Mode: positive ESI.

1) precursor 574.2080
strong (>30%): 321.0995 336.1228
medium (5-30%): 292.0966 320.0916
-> Candidate ion formulas, none certain: C32H32NO9+ (100% of fragment height). Collision energy 27.5.

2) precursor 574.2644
strong (>30%): 58.0661 [C3H8N+] 99.0445 [C5H7O2+] 107.0496 [C7H7O+] 121.0650 [C8H9O+] 574.2681 [C30H40NO10+ (precursor)]
medium (5-30%): 81.0340 [C5H5O+] 85.0291 [C4H5O2+] 137.0600 [C8H9O2+] 143.0494 [C10H7O+] 145.0647 [C10H9O+] 175.0752 [C11H11O2+] 177.0547 [C10H9O3+] 269.1170 [C17H17O3+] 314.1752 [C19H24NO3+] 556.2186
weak (<5%): 69.0341 [C4H5O+] 70.0659 [C4H8N+] 84.0815 [C5H10N+] 97.0290 [C5H5O2+] 109.0286 [C6H5O2+] 122.0602 [C7H8NO+] 127.0391 [C6H7O3+] 203.0698 [C12H11O3+] 221.0807 [C12H13O4+] 246.1125 [C14H16NO3+] 271.1319
-> Ion formula probably C30H40NO10+. Estimated probability 0.65. Collision energy 27.5.

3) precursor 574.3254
strong (>30%): 57.0709 [C4H9+] 71.0863 [C5H11+] 85.1019 [C6H13+] 95.0861 [C7H11+] 313.2735 [C19H37O3+] 331.2841 [C19H39O4+]
medium (5-30%): 55.0552 [C4H7+] 67.0551 [C5H7+] 69.0707 [C5H9+] 81.0707 [C6H9+] 83.0862 [C6H11+] 97.1018 [C7H13+] 99.0446 [C5H7O2+] 109.0289 [C6H5O2+] 109.1015 [C8H13+] 123.1172 [C9H15+] 137.1327 [C10H17+] 239.2365 [C16H31O+] 257.2472 [C16H33O2+] 314.2764 539.2927
-> Tentatively the lipid SQMG 16:0 (C25H48O11S, [M+NH4]+). Estimated probability 0.67. Collision energy 27.5.

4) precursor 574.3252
strong (>30%): 57.0709 [C4H9+] 71.0864 [C5H11+] 81.0707 [C6H9+] 85.1019 [C6H13+] 95.0861 [C7H11+] 313.2735 [C19H37O3+] 331.2842 [C19H39O4+]
medium (5-30%): 67.0551 [C5H7+] 69.0707 [C5H9+] 83.0863 [C6H11+] 97.1016 [C7H13+] 109.1016 [C8H13+] 123.1168 [C9H15+] 137.1322 [C10H17+] 239.2371 [C16H31O+] 539.2845
weak (<5%): 257.2482 [C16H33O2+]
-> Tentatively the lipid SQMG 16:0 (C25H48O11S, [M+NH4]+). Estimated probability 0.68. Collision energy 27.5.

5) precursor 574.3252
strong (>30%): 57.0708 [C4H9+] 71.0863 [C5H11+] 85.1018 [C6H13+] 95.0860 [C7H11+] 313.2732 [C19H37O3+] 331.2839 [C19H39O4+]
medium (5-30%): 55.0551 [C4H7+] 57.0344 [C3H5O+] 67.0550 [C5H7+] 69.0706 [C5H9+] 81.0705 [C6H9+] 83.0861 [C6H11+] 97.1015 [C7H13+] 99.0446 [C5H7O2+] 109.0286 [C6H5O2+] 109.1015 [C8H13+] 123.1171 [C9H15+] 127.0390 [C6H7O3+] 239.2367 [C16H31O+] 257.2465 539.2867 [C25H47O10S+ (H2O + NH3 lost)]
weak (<5%): 191.0009 [C6H7O5S+]
-> Tentatively the lipid SQMG 16:0 (C25H48O11S, [M+NH4]+). Estimated probability 0.68. Collision energy 27.5.

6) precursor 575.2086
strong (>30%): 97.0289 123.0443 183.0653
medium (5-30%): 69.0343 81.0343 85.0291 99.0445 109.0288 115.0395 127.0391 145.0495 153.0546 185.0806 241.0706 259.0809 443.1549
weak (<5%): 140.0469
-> By mass alone: 153.0546 C8H9O3+, 127.0391 C6H7O3+, 123.0443 C7H7O2+, 115.0395 C5H7O3+, 109.0288 C6H5O2+, 99.0445 C5H7O2+, 97.0289 C5H5O2+, 85.0291 C4H5O2+. Candidate ion formulas, none certain: C24H35N2O14+ (91% of fragment height). Collision energy 27.5.

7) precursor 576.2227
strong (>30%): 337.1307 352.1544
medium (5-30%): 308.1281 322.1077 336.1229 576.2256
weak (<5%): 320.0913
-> Candidate ion formulas, none certain: C32H34NO9+ (100% of fragment height). Assuming C32H34NO9+: fragment formulas: 352.1544 C21H22NO4+, 336.1229 C20H18NO4+, 322.1077 C19H16NO4+, 320.0913 C19H14NO4+, 308.1281 C19H18NO3+. Collision energy 27.5.

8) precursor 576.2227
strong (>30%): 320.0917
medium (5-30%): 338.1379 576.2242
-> Candidate ion formulas, none certain: C32H34NO9+ (100% of fragment height). Top candidate: [M+H]+ of C32H33NO9. Assuming C32H34NO9+: fragment formulas: 338.1379 C20H20NO4+, 320.0917 C19H14NO4+. Collision energy 27.5.

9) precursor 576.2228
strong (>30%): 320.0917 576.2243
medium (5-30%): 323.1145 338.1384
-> Candidate ion formulas, none certain: C32H34NO9+ (100% of fragment height). Top candidate: [M+H]+ of C32H33NO9. Assuming C32H34NO9+: main product ions: 338.1384 C20H20NO4+, 320.0917 C19H14NO4+. Collision energy 27.5.

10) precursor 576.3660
strong (>30%): 184.0733 [C5H15NO4P+]
medium (5-30%): 60.0817 [C3H10N+] 86.0971 [C5H12N+] 125.0000 [C2H6O4P+] 576.3662 [C29H55NO8P+ (precursor)]
-> Tentatively the lipid PC 21:1;O (C29H56NO9P, [M+H-H2O]+). Estimated probability 0.70. Collision energy 27.5.

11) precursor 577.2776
strong (>30%): 67.0551 [C5H7+] 81.0705 [C6H9+] 93.0704 [C7H9+] 95.0860 [C7H11+] 98.9847 [H4O4P+] 107.0860 [C8H11+] 155.0103 [C3H8O5P+] 243.2106 [C18H27+] 261.2212 [C18H29O+] 317.0635 [C9H18O10P+] 335.2577 [C21H35O3+]
medium (5-30%): 79.0550 [C6H7+] 91.0546 [C7H7+] 105.0703 [C8H9+] 109.1017 [C8H13+] 121.1015 [C9H13+] 131.0860 [C10H11+] 133.1012 [C10H13+] 135.1173 [C10H15+] 145.1010 [C11H13+] 147.1172 [C11H15+] 149.1324 [C11H17+] 173.1324 [C13H17+] 320.0910 336.1230 415.2240 [C21H36O6P+ (C6H10O5 lost)] 559.2633 577.2784 [C27H46O11P+ (precursor)]
-> Ion formula probably C27H46O11P+. Estimated probability 0.78. Collision energy 27.5.

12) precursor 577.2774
strong (>30%): 79.0550 [C6H7+] 81.0706 [C6H9+] 93.0705 [C7H9+] 95.0861 [C7H11+] 98.9847 [H4O4P+] 107.0859 [C8H11+] 121.1015 [C9H13+] 155.0103 [C3H8O5P+] 243.2106 [C18H27+] 261.2214 [C18H29O+] 335.2579 [C21H35O3+]
medium (5-30%): 67.0551 [C5H7+] 105.0705 [C8H9+] 109.0288 [C6H5O2+] 109.1013 [C8H13+] 131.0854 [C10H11+] 135.1171 [C10H15+] 145.1013 [C11H13+] 149.1327 [C11H17+] 159.1168 [C12H15+] 163.1480 [C12H19+] 173.1321 [C13H17+] 317.0630 [C9H18O10P+] 319.0843 334.1059 335.1108 [C10H24O10P+] 559.2649 [C27H44O10P+ (H2O lost)] 577.2709 [C27H46O11P+ (precursor)]
-> Ion formula probably C27H46O11P+. Estimated probability 0.78. Collision energy 27.5.

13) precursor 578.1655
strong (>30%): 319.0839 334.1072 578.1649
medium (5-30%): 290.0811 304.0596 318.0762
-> Candidate ion formulas, none certain: C30H28NO11+ (100% of fragment height). Assuming C30H28NO11+: fragment formulas: 334.1072 C20H16NO4+, 318.0762 C19H12NO4+, 304.0596 C18H10NO4+, 290.0811 C18H12NO3+. Collision energy 27.5.

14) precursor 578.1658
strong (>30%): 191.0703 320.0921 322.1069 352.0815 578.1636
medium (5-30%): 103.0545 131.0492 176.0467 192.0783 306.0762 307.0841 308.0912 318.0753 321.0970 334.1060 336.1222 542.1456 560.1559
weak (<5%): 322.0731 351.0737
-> Mass differences fit H2O to 560.1559, 2 H2O to 542.1456. Candidate ion formulas, none certain: C30H28NO11+ (97% of fragment height). Assuming C30H28NO11+: main product ions: 560.1559 C30H26NO10+, 542.1456 C30H24NO9+, 352.0815 C19H14NO6+, 336.1222 C20H18NO4+, 322.1069 C19H16NO4+, 321.0970 C16H17O7+, 320.0921 C19H14NO4+, 318.0753 C19H12NO4+, 308.0912 C18H14NO4+, 306.0762 C18H12NO4+, 191.0703 C11H11O3+, 131.0492 C9H7O+, 103.0545 C8H7+. Collision energy 27.5.

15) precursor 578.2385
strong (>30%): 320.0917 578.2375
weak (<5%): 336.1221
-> Candidate ion formulas, none certain: C32H36NO9+ (100% of fragment height). Top candidate: [M+H]+ of C32H35NO9. Assuming C32H36NO9+: assigned ions: 336.1221 C20H18NO4+, 320.0917 C19H14NO4+. Collision energy 27.5.

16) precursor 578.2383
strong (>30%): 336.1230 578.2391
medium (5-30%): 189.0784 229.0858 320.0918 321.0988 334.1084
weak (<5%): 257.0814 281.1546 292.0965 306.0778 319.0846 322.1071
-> Candidate ion formulas, none certain: C32H36NO9+ (94% of fragment height). Assuming C32H36NO9+: peaks explained: 336.1230 C20H18NO4+, 334.1084 C20H16NO4+, 322.1071 C19H16NO4+, 320.0918 C19H14NO4+, 292.0965 C18H14NO3+, 281.1546 C19H21O2+, 257.0814 C15H13O4+, 229.0858 C14H13O3+. Collision energy 27.5.

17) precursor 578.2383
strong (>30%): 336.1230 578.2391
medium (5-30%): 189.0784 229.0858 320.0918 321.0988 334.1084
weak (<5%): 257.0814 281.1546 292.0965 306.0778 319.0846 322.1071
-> Candidate ion formulas, none certain: C32H36NO9+ (94% of fragment height). Assuming C32H36NO9+: main product ions: 336.1230 C20H18NO4+, 334.1084 C20H16NO4+, 322.1071 C19H16NO4+, 320.0918 C19H14NO4+, 292.0965 C18H14NO3+, 281.1546 C19H21O2+, 257.0814 C15H13O4+, 229.0858 C14H13O3+. Collision energy 27.5.

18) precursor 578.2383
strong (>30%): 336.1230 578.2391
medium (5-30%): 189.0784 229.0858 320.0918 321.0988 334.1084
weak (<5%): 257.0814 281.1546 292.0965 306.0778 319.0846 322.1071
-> Candidate ion formulas, none certain: C32H36NO9+ (94% of fragment height). Assuming C32H36NO9+: fragment formulas: 336.1230 C20H18NO4+, 334.1084 C20H16NO4+, 322.1071 C19H16NO4+, 320.0918 C19H14NO4+, 292.0965 C18H14NO3+, 281.1546 C19H21O2+, 257.0814 C15H13O4+, 229.0858 C14H13O3+. Collision energy 27.5.

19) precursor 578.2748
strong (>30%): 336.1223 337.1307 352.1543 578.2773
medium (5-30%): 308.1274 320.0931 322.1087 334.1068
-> Candidate ion formulas, none certain: C33H40NO8+ (92% of fragment height). Assuming C33H40NO8+: peaks explained: 352.1543 C21H22NO4+, 336.1223 C20H18NO4+, 334.1068 C20H16NO4+, 322.1087 C19H16NO4+, 320.0931 C19H14NO4+, 308.1274 C19H18NO3+. Collision energy 27.5.

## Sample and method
Species named by the depositors: Coptis chinensis
Mass spectrometer: Q Exactive
Project: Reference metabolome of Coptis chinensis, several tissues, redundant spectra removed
